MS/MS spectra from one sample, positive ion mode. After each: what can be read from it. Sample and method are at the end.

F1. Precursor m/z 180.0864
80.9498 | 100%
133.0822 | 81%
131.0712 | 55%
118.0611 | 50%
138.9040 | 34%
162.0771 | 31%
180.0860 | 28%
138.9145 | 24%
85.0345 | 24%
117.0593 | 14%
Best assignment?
Ion C6H14NO5+, likely [M+H]+ of C6H13NO5; structure open. Some main peaks are unassigned, so the spectrum may be mixed. Retention time: 24 s.

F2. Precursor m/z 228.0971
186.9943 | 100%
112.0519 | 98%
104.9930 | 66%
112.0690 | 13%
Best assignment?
Tentative composition C9H14N3O4+. This spectrum alone may not be enough to confirm it. Retention time: 24 s.
Candidates for C9H13N3O4 [M+H]+, with the chance of each: Deoxycytidine, N=c1ccn(C2CC(O)C(CO)O2)c(O)n1: 0.27; not listed: 0.73

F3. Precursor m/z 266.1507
135.0800 | 100% <C9H11O+ (loss of C4H14KNO)>
266.1519 | 57% <C13H25KNO2+ precursor>
249.1504 | 44%
231.1344 | 27%
231.1505 | 16%
147.0609 | 13%
123.0240 | 12%
224.1009 | 11%
224.1421 | 5% <C11H23KNO+ (loss of C2H2O)>
206.1614 | 5%
Which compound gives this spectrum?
Tentative composition C13H25KNO2+. This ion alone may not settle the call. Retention time: 33 s.

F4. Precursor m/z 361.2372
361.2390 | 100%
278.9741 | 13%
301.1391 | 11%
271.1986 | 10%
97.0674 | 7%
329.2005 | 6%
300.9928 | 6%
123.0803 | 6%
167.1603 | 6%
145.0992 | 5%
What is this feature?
Ion C22H33O4+, likely [M+H]+ of C22H32O4; structure open. Retention time: 34 s.

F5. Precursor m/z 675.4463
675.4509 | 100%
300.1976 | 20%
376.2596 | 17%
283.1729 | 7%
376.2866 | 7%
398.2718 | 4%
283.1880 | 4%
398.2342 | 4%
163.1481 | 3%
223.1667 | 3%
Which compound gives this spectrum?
By mass alone: 163.1481 C12H19+. Retention time: 40 s.

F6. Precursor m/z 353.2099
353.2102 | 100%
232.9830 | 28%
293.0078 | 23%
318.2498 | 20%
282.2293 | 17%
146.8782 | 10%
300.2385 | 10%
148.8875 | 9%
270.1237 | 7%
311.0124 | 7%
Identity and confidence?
Tentative composition C18H34KO4+. This ion alone may not settle the call. Retention time: 52 s.

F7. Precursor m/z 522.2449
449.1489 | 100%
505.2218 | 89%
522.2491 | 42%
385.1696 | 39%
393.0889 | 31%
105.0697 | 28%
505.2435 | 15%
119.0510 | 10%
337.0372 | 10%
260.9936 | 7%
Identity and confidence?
Tentative formulas, best first: C28H35F3NO5+ (score 0.20, explains 83%); C25H41NNaO7S+ (score 0.11, explains 85%). Losses from the precursor: NH3 to 505.2218. By mass alone: 105.0697 C8H9+. Retention time: 62 s.

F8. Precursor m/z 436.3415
376.2627 | 100% <C23H36O4+•>
419.3155 | 60% <C26H43O4+ (loss of NH3)>
436.3423 | 51% <C26H46NO4+ precursor>
401.2097 | 33%
378.2461 | 19%
377.1296 | 18%
335.0511 | 17%
383.2936 | 17% <C26H39O2+ (loss of 2 H2O + NH3)>
195.0348 | 17%
246.1617 | 15% <C16H22O2+•>
What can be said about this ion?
Tentative composition C26H46NO4+. Retention time: 67 s.

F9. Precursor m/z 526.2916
526.2923 | 100% <C27H45NO7P+ precursor>
385.2752 | 39% <C25H37O3+ (loss of C2H8NO4P)>
184.0742 | 28% <C5H15NO4P+>
508.2843 | 24% <C27H43NO6P+ (loss of H2O)>
467.2776 | 21% <C25H42NO5P+•>
185.0753 | 13%
124.9999 | 11% <C2H6O4P+>
354.2849 | 9%
166.0662 | 7% <C12H8N+>
337.2744 | 6% <C21H37O3+ (loss of C6H8NO4P)>
Annotation?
Tentative composition C27H45NO7P+. Likely class: Glycerophospholipids. Retention time: 81 s.

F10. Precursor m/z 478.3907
425.3452 | 100% <C29H45O2+ (loss of 2 H2O + NH3)>
337.2775 | 37%
478.3897 | 35% <C29H52NO4+ precursor>
443.3513 | 26% <C29H47O3+ (loss of H2O + NH3)>
460.2869 | 24%
255.2110 | 20% <C19H27+>
337.2907 | 10%
169.1232 | 10% <C10H17O2+>
407.3311 | 9% <C29H43O+ (loss of H9NO3)>
257.2241 | 9%
Which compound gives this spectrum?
Tentative composition C29H52NO4+. Retention time: 91 s.

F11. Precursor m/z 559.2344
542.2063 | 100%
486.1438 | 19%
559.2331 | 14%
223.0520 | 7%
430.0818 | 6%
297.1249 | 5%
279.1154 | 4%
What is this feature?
Tentative formulas, best first: C34H31N4O4+ (score 0.17, explains 95%). Retention time: 92 s.

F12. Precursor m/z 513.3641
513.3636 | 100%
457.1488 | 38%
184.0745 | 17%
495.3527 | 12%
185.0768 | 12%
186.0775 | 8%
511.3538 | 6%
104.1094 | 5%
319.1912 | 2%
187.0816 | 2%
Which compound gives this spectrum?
Tentative composition C24H54N2O7P+. This ion alone may not settle the call. Retention time: 119 s.

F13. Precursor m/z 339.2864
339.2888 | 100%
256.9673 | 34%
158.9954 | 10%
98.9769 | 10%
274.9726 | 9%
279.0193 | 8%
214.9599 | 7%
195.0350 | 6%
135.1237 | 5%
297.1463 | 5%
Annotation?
No annotation. Retention time: 167 s.

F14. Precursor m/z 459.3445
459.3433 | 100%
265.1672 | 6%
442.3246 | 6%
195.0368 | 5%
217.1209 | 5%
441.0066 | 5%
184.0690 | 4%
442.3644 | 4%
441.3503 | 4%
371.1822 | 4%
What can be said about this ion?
Tentative composition C27H48NaO4+. This ion alone may not settle the call. Retention time: 211 s.

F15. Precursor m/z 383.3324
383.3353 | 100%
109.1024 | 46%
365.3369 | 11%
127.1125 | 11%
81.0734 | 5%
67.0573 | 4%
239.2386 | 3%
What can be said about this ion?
Tentative formulas, best first: C27H43O+ (score 0.43, explains 38%). By mass alone: 109.1024 C8H13+. Retention time: 217 s.

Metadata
Organism listed for the study: Homo sapiens/Rattus norvegicus
Method: QTOF positive mode
Study: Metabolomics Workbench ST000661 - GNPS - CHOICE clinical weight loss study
